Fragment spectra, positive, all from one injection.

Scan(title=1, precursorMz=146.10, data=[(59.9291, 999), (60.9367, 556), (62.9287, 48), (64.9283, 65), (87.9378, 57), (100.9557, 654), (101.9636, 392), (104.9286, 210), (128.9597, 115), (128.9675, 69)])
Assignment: Reads as inorganic or metal-containing ion. RT 15.6 min.

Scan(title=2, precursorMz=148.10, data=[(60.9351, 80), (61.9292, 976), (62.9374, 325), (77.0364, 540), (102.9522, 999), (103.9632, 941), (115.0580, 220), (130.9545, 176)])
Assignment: Reads as inorganic or metal-containing ion. RT 15.7 min.

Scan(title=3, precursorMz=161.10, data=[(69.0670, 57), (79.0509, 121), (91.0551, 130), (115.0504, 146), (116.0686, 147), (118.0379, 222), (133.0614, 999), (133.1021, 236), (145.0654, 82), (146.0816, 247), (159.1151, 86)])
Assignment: No confident match or formula. RT 15.7 min.

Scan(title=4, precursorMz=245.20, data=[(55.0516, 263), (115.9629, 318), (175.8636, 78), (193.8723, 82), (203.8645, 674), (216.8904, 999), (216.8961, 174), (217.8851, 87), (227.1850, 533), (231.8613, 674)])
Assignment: Reads as inorganic or metal-containing ion. RT 15.7 min.

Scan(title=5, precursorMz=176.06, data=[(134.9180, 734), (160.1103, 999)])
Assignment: Reads as inorganic or metal-containing ion. This scan alone may not settle the call. RT 15.7 min.

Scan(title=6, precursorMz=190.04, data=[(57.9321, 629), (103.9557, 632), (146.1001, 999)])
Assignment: Reads as inorganic or metal-containing ion. This scan alone may not settle the call. RT 15.7 min.

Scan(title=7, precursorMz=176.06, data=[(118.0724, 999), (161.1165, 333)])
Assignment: Reads as inorganic or metal-containing ion. This scan alone may not settle the call. RT 15.8 min.

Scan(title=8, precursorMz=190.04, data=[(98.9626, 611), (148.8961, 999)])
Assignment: Reads as inorganic or metal-containing ion. This scan alone may not settle the call. RT 15.8 min.

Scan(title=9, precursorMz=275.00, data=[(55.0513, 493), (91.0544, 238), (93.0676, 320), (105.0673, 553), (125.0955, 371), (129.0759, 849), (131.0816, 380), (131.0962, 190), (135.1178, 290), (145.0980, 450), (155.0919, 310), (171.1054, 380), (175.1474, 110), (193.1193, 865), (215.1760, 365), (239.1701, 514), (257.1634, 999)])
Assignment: No confident match or formula. RT 15.8 min.

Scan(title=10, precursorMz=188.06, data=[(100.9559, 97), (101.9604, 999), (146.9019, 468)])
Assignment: Reads as inorganic or metal-containing ion. This scan alone may not settle the call. RT 15.8 min.

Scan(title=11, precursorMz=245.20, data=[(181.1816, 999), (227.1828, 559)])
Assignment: Reads as inorganic or metal-containing ion. This scan alone may not settle the call. RT 15.8 min.

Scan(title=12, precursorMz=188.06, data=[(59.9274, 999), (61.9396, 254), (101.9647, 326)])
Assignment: Reads as inorganic or metal-containing ion. This scan alone may not settle the call. RT 15.8 min.

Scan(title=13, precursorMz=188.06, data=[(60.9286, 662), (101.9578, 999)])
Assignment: Reads as inorganic or metal-containing ion. This scan alone may not settle the call. RT 15.9 min.

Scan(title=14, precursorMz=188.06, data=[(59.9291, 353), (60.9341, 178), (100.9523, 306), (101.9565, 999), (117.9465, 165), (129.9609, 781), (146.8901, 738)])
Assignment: Reads as inorganic or metal-containing ion. This scan alone may not settle the call. RT 16.0 min.

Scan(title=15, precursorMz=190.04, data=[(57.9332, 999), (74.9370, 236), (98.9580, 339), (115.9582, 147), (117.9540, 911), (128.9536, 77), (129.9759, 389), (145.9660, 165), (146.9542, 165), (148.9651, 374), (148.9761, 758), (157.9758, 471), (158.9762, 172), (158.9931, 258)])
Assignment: Reads as inorganic or metal-containing ion. This scan alone may not settle the call. RT 16.0 min.

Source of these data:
Organism or sample type: Mus musculus
Instrument: ABI Sciex 5600 TripleTOF
Material: serum
Treatment: none (chow diet)
Genotype: wild type
Sample: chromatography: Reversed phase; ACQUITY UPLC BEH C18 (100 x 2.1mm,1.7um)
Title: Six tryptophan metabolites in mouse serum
